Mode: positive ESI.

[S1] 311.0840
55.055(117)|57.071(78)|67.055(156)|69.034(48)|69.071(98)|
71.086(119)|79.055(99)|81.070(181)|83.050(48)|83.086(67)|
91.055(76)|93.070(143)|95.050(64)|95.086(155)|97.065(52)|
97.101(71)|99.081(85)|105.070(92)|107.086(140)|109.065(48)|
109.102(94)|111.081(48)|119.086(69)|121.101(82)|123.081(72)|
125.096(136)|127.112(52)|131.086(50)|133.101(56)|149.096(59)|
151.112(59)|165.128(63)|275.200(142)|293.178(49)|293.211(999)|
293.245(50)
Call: By mass alone: 107.086 C8H11+, 95.086 C7H11+, 93.070 C7H9+, 81.070 C6H9+, 67.055 C5H7+. RT 370 s.

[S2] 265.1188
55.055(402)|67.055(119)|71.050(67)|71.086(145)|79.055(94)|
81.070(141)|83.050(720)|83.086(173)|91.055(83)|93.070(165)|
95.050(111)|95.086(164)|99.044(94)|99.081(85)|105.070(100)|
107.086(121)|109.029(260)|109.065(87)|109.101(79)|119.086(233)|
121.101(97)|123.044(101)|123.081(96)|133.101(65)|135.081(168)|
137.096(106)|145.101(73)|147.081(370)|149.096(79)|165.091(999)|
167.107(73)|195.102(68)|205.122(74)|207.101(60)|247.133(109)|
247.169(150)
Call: Tentative composition C13H17N2O4+. (p = 0.60). RT 371 s.

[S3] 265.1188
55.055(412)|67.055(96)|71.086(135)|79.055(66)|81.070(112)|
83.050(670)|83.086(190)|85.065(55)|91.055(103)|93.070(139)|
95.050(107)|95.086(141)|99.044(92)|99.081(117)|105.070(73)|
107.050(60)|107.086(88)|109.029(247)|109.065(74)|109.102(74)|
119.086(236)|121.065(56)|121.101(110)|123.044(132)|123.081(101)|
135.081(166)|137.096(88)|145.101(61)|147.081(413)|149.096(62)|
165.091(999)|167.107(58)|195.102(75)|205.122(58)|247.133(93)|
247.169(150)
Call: Fragments: 165.091 C10H13O2+, 147.081 C10H11O+, 119.086 C9H11+, 109.029 C6H5O2+, 83.050 C5H7O+, 55.055 C4H7+. Tentative composition C13H17N2O4+. (p = 0.60). RT 370 s.

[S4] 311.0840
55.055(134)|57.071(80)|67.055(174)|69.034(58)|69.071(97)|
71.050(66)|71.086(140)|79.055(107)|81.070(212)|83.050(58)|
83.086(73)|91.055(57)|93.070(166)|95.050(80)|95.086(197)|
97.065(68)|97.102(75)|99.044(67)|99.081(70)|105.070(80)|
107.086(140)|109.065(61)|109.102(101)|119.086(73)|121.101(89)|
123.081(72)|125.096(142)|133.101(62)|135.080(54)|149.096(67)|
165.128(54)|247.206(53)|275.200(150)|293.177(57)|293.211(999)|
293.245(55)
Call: By mass alone: 107.086 C8H11+, 95.086 C7H11+, 93.070 C7H9+, 81.070 C6H9+, 67.055 C5H7+. RT 370 s.

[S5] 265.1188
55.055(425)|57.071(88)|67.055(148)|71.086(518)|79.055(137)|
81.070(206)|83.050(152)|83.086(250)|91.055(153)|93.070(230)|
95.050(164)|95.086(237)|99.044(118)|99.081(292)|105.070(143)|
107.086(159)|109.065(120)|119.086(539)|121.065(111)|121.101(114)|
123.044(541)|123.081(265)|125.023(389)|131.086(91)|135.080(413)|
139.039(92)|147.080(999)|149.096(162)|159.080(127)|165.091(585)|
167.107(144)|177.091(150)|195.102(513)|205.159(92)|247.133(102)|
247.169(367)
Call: Main product ions: 165.091 C10H13O2+, 147.080 C10H11O+, 123.044 C7H7O2+, 119.086 C9H11+. Tentative composition C13H17N2O4+. (p = 0.60). RT 367 s.

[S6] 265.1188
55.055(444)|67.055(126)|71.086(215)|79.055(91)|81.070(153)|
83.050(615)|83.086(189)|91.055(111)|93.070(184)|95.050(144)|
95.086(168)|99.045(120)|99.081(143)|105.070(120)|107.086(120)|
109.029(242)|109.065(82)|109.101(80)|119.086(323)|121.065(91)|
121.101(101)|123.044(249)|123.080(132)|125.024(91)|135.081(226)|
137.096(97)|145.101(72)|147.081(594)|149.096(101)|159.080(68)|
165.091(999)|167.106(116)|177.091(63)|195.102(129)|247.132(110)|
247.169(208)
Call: Assigned ions: 165.091 C10H13O2+, 147.081 C10H11O+, 123.044 C7H7O2+, 119.086 C9H11+, 83.050 C5H7O+, 55.055 C4H7+. Tentative composition C13H17N2O4+. (p = 0.60). RT 369 s.

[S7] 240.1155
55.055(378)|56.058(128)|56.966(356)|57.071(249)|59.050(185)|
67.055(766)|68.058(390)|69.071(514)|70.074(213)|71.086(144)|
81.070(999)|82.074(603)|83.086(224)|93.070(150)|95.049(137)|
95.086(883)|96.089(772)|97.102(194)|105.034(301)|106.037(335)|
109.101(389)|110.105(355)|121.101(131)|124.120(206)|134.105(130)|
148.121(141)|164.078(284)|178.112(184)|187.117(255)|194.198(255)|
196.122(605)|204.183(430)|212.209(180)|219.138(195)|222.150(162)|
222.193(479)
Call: By mass alone: 109.101 C8H13+, 95.086 C7H11+, 81.070 C6H9+, 69.071 C5H9+, 67.055 C5H7+. RT 369 s.

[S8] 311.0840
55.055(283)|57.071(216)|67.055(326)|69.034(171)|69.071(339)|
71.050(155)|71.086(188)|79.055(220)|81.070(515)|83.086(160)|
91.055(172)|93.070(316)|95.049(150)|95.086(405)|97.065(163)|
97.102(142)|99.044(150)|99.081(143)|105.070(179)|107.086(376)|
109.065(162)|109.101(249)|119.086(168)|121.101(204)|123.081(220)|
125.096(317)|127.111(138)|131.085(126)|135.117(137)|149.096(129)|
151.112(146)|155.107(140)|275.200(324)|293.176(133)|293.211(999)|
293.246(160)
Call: By mass alone: 107.086 C8H11+, 95.086 C7H11+, 81.070 C6H9+, 69.071 C5H9+, 67.055 C5H7+. RT 368 s.

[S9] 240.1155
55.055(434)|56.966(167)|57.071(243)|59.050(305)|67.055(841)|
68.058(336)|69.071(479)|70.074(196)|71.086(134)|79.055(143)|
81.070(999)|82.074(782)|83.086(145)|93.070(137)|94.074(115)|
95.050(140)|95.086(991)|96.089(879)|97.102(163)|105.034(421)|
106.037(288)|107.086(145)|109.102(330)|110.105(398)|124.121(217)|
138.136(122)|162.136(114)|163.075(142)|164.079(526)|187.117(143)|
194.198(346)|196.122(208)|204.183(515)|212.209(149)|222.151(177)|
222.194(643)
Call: By mass alone: 95.086 C7H11+, 81.070 C6H9+, 69.071 C5H9+, 67.055 C5H7+, 55.055 C4H7+. RT 370 s.

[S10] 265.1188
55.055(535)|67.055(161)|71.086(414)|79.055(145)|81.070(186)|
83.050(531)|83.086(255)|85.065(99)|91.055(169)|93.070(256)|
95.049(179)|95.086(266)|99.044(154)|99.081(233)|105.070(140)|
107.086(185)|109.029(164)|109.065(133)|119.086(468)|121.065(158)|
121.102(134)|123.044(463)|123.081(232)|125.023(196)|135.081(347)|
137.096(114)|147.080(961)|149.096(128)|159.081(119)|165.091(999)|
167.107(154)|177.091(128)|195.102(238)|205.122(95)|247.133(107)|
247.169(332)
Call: Tentative composition C13H17N2O4+. (p = 0.60). RT 369 s.

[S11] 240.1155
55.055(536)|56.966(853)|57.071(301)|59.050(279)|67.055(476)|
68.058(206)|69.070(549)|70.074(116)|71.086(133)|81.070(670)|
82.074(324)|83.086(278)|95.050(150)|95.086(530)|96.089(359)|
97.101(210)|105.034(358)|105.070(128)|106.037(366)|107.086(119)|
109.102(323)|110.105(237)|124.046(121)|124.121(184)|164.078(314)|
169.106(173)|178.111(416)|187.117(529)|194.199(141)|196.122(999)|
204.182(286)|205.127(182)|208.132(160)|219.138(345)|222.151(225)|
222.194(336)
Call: Assigned ions: 95.086 C7H11+, 81.070 C6H9+, 69.070 C5H9+, 55.055 C4H7+. Tentative composition C13H19ClNO+. RT 367 s.

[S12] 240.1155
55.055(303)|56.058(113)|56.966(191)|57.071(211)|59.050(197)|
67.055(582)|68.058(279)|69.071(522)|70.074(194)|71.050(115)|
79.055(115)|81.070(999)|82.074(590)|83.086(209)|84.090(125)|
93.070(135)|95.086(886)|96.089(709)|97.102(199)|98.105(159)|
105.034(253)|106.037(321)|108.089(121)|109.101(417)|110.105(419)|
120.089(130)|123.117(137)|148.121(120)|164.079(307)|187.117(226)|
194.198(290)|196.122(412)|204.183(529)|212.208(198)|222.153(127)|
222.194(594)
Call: By mass alone: 109.101 C8H13+, 95.086 C7H11+, 81.070 C6H9+, 69.071 C5H9+, 67.055 C5H7+. RT 369 s.

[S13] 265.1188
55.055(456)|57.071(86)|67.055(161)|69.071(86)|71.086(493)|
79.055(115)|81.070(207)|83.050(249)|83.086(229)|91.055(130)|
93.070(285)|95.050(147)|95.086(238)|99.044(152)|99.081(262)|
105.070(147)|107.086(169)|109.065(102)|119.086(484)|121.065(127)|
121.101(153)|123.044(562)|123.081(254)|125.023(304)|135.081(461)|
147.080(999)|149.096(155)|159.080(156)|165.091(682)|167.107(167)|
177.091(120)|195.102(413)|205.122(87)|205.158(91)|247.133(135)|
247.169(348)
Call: Peaks explained: 165.091 C10H13O2+, 147.080 C10H11O+, 135.081 C9H11O+, 123.044 C7H7O2+, 119.086 C9H11+, 71.086 C5H11+. Tentative composition C13H17N2O4+. (p = 0.60). RT 368 s.

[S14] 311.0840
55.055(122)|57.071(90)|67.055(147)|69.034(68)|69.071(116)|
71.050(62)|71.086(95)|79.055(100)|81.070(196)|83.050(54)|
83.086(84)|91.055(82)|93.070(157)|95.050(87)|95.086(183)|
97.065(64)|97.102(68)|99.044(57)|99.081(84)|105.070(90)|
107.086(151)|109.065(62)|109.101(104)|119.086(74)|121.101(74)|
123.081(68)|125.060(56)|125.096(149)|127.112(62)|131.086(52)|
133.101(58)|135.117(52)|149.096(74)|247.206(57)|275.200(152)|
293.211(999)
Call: By mass alone: 107.086 C8H11+, 95.086 C7H11+, 93.070 C7H9+, 81.070 C6H9+, 67.055 C5H7+. RT 371 s.

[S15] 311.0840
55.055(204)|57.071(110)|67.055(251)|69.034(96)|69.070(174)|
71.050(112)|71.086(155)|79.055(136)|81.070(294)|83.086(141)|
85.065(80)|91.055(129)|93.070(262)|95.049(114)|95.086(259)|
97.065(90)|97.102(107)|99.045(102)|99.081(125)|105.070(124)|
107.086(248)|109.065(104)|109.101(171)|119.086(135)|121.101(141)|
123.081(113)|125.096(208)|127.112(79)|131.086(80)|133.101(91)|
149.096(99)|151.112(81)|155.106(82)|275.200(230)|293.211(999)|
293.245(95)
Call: By mass alone: 107.086 C8H11+, 95.086 C7H11+, 93.070 C7H9+, 81.070 C6H9+, 67.055 C5H7+. RT 369 s.

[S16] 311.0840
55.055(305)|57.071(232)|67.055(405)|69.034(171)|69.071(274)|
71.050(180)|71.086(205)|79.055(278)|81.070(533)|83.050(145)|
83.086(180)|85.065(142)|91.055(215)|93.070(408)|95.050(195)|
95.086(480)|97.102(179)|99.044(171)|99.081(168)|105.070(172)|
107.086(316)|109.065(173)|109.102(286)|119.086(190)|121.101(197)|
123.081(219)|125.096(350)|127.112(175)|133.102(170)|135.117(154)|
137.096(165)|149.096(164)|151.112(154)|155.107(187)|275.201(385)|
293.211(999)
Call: By mass alone: 107.086 C8H11+, 95.086 C7H11+, 93.070 C7H9+, 81.070 C6H9+, 67.055 C5H7+. RT 368 s.

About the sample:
Source given for the study: chemicals
Instrument: Q Exactive Plus
Preparation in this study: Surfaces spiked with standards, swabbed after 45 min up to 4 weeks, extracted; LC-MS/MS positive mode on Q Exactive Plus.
Material: carnitine
Time: 45 min
Dose: 50 uM
Setting: Bench surface
Study: Swabbing Project Massive Documents data
